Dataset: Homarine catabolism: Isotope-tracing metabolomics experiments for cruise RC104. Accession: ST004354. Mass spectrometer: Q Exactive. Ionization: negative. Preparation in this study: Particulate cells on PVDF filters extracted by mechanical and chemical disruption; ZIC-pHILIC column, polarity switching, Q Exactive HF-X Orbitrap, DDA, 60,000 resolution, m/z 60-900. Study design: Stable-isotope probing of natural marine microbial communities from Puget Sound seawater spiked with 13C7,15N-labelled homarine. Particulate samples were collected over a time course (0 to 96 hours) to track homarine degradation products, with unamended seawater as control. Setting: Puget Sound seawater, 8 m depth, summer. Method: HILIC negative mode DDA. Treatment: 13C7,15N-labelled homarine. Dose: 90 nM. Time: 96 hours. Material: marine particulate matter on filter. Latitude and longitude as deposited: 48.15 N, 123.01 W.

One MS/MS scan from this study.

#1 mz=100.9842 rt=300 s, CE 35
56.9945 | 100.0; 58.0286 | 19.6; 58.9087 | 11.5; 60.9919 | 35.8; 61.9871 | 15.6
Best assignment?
Mass differences fit CO2 to 56.9945. Formula: undetermined. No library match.
